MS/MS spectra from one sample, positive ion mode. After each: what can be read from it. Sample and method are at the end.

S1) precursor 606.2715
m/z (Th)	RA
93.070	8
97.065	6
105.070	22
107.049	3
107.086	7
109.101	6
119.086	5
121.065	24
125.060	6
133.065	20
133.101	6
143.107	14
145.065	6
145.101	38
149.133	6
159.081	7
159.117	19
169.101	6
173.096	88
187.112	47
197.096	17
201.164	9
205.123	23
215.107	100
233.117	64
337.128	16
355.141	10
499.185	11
Fragments with one fitting formula: 169.101 C13H13+, 159.117 C12H15+, 149.133 C11H17+, 145.101 C11H13+, 133.101 C10H13+, 125.060 C7H9O2+, 119.086 C9H11+, 109.101 C8H13+, 107.086 C8H11+, 105.070 C8H9+, 97.065 C6H9O+, 93.070 C7H9+. Formula candidates: C34H40NO9+ (score 0.17, explains 100%). Retention 198 s.

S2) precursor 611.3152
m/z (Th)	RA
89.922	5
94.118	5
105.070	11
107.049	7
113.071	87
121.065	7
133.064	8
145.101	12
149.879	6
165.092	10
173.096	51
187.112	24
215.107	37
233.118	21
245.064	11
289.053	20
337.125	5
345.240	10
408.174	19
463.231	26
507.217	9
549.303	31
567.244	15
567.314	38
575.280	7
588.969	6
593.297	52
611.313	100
Fragments with one fitting formula: 165.092 C10H13O2+, 145.101 C11H13+, 121.065 C8H9O+, 113.071 C5H9N2O+, 105.070 C8H9+. Retention 199 s.

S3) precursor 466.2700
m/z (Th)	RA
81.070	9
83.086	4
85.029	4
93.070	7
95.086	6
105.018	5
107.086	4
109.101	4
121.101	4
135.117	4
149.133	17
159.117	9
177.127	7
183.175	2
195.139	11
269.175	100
Fragments with one fitting formula: 159.117 C12H15+, 149.133 C11H17+, 95.086 C7H11+, 93.070 C7H9+, 81.070 C6H9+. Retention 200 s.

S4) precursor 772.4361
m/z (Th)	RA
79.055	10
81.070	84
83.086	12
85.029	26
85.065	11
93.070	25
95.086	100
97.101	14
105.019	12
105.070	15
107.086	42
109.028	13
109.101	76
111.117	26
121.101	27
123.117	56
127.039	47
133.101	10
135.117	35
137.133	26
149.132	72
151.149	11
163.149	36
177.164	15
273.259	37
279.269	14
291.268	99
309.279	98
Fragments with one fitting formula: 163.149 C12H19+, 151.149 C11H19+, 149.132 C11H17+, 137.133 C10H17+, 135.117 C10H15+, 133.101 C10H13+, 127.039 C6H7O3+, 123.117 C9H15+, 121.101 C9H13+, 111.117 C8H15+, 109.101 C8H13+, 107.086 C8H11+, 105.070 C8H9+, 105.019 C3H5O4+, 97.101 C7H13+, 95.086 C7H11+, 93.070 C7H9+, 85.029 C4H5O2+, 83.086 C6H11+, 81.070 C6H9+, 79.055 C6H7+. Retention 208 s.

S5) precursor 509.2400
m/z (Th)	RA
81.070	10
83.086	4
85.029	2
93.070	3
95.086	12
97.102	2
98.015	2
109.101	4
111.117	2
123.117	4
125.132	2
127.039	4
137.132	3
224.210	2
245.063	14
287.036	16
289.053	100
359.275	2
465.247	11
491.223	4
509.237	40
Fragments with one fitting formula: 95.086 C7H11+, 81.070 C6H9+. Retention 209 s.

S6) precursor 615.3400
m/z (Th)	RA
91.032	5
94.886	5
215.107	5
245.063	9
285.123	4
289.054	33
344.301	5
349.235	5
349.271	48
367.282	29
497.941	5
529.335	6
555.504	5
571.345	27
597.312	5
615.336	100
Likely formula C29H52O12 ([M+Na]+, ion C29H52NaO12+). (p = 0.88). Retention 212 s.
Assigned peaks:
  m/z 615.336 C29H52NaO12+ (precursor)
  m/z 571.345 C28H52NaO10+ (loss of CO2)
  m/z 529.335 C26H50NaO9+ (loss of C3H2O3)
  m/z 367.282 C20H40NaO4+
  m/z 349.271 C20H38NaO3+
  m/z 349.235 C19H34NaO4+
  m/z 245.063 C8H14NaO7+
  m/z 215.107 C14H15O2+

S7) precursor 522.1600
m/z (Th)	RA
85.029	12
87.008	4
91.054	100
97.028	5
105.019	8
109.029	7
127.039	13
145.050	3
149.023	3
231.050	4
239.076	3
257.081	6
Fragments with one fitting formula: 109.029 C6H5O2+, 105.019 C3H5O4+, 97.028 C5H5O2+, 91.054 C7H7+, 85.029 C4H5O2+. Often a marker: 91.054 (benzyl or tropylium); isomers are possible. Retention 214 s.

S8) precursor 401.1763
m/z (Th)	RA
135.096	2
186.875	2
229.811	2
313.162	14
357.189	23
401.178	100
Likely formula C17H30O9 ([M+Na]+, ion C17H30NaO9+). Another ion of the same compound would help confirm this. (p = 0.84). Retention 218 s.
Assigned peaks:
  m/z 401.178 C17H30NaO9+ (precursor)
  m/z 357.189 C16H30NaO7+ (loss of CO2)
  m/z 313.162 C14H26NaO6+ (loss of C3H4O3)

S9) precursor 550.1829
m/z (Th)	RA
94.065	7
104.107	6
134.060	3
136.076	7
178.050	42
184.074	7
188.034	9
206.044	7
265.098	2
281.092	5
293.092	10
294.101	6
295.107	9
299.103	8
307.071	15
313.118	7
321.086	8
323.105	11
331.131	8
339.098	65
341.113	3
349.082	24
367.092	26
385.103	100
Likely formula C28H27N3O9 ([M+H]+, ion C28H28N3O9+). (p = 0.79). Retention 222 s.
Assigned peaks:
  m/z 385.103 C19H17N2O7+
  m/z 367.092 C19H15N2O6+
  m/z 349.082 C19H13N2O5+
  m/z 339.098 C18H15N2O5+
  m/z 331.131 C17H19N2O5+
  m/z 323.105 C21H13N3O+•
  m/z 321.086 C18H13N2O4+
  m/z 313.118 C17H17N2O4+
  m/z 307.071 C17H11N2O4+
  m/z 299.103 C16H15N2O4+
  m/z 295.107 C17H15N2O3+
  m/z 293.092 C17H13N2O3+
  m/z 281.092 C16H13N2O3+
  m/z 206.044 C10H8NO4+
  m/z 188.034 C10H6NO3+
  m/z 178.050 C9H8NO3+
  m/z 136.076 C8H10NO+
  m/z 104.107 C5H14NO+
  m/z 94.065 C6H8N+

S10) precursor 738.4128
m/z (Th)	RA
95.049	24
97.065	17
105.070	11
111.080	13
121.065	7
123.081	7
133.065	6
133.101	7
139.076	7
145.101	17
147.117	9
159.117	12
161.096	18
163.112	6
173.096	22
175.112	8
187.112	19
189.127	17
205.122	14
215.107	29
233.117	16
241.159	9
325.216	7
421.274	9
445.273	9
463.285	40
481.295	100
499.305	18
Fragments with one fitting formula: 159.117 C12H15+, 147.117 C11H15+, 145.101 C11H13+, 133.101 C10H13+, 123.081 C8H11O+, 121.065 C8H9O+, 105.070 C8H9+, 97.065 C6H9O+, 95.049 C6H7O+. Retention 222 s.

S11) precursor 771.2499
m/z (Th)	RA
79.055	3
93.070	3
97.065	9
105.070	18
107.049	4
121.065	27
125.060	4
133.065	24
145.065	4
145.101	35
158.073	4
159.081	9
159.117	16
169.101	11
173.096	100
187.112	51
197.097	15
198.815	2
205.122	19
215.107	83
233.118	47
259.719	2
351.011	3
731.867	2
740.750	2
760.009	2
Fragments with one fitting formula: 169.101 C13H13+, 159.117 C12H15+, 145.101 C11H13+, 105.070 C8H9+, 97.065 C6H9O+. Retention 228 s.

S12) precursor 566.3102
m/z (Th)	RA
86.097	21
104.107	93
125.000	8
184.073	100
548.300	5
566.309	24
Tentative composition C26H49NO10P+. (p = 0.63). Retention 235 s.
Assigned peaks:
  m/z 566.309 C26H49NO10P+ (precursor)
  m/z 548.300 C26H47NO9P+ (loss of H2O)
  m/z 184.073 C5H15NO4P+
  m/z 125.000 C2H6O4P+
  m/z 104.107 C5H14NO+
  m/z 86.097 C5H12N+

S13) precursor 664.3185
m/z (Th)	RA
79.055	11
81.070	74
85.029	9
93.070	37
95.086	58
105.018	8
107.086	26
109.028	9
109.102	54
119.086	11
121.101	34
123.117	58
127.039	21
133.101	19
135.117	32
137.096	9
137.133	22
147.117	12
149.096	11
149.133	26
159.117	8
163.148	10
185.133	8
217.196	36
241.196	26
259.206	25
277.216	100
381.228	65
Formula candidates: C30H50NO15+ (score 0.69, explains 100%). The first would be C30H46O15 as [M+NH4]+. Assuming C30H50NO15+: fragments: 381.228 C21H33O6+, 277.216 C18H29O2+, 259.206 C18H27O+, 241.196 C18H25+, 217.196 C16H25+, 185.133 C14H17+, 163.148 C12H19+, 159.117 C12H15+, 149.133 C11H17+, 149.096 C10H13O+, 147.117 C11H15+, 137.133 C10H17+, 137.096 C9H13O+, 135.117 C10H15+, 133.101 C10H13+, 127.039 C6H7O3+, 123.117 C9H15+, 121.101 C9H13+, 119.086 C9H11+, 109.102 C8H13+, 109.028 C6H5O2+, 107.086 C8H11+, 105.018 C3H5O4+, 95.086 C7H11+, 93.070 C7H9+, 85.029 C4H5O2+, 81.070 C6H9+, 79.055 C6H7+. Retention 237 s.

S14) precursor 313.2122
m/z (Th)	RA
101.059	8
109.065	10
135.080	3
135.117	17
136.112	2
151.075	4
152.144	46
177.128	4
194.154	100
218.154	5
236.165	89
Formula candidates: C16H29N2O4+ (score 0.73, explains 93%). The first would be C16H28N2O4 as [M+H]+. Assuming C16H29N2O4+: main product ions: 236.165 C14H22NO2+, 218.154 C14H20NO+, 194.154 C12H20NO+, 177.128 C12H17O+, 152.144 C10H18N+, 151.075 C9H11O2+, 135.117 C10H15+, 109.065 C7H9O+, 101.059 C5H9O2+. Retention 243 s.

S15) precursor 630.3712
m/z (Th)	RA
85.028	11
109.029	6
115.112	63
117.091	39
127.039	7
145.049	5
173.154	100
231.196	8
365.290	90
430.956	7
Tentative composition C28H56NO14+. (p = 0.62). Retention 246 s.
Assigned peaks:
  m/z 365.290 C19H41O6+
  m/z 231.196 C13H27O3+
  m/z 173.154 C10H21O2+
  m/z 145.049 C6H9O4+
  m/z 127.039 C6H7O3+
  m/z 117.091 C6H13O2+
  m/z 115.112 C7H15O+
  m/z 109.029 C6H5O2+
  m/z 85.028 C4H5O2+

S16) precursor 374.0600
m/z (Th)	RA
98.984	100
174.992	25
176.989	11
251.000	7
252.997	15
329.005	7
Formula candidates: C12H18NNaO9P+ (score 0.19, explains 90%). Retention 275 s.

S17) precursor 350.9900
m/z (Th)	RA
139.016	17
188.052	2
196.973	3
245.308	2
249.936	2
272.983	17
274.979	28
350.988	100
Likely inorganic or metal-containing ion. (p = 0.80). Retention 275 s.

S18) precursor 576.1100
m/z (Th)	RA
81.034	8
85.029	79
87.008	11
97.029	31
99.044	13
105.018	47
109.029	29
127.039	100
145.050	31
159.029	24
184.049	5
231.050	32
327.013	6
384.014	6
Fragments with one fitting formula: 109.029 C6H5O2+, 105.018 C3H5O4+, 97.029 C5H5O2+, 87.008 C3H3O3+, 85.029 C4H5O2+, 81.034 C5H5O+. Retention 276 s.

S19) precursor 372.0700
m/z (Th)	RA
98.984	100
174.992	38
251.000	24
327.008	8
Not annotated. Retention 277 s.

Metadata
Organism or sample type: Cucumis melo
Mass spectrometer: q-exactive
Treatment: untreated seeds (control)
Material: leaf
Time: 45 days plant
Project: Bacterized plants 2 - control and 3610
Accession: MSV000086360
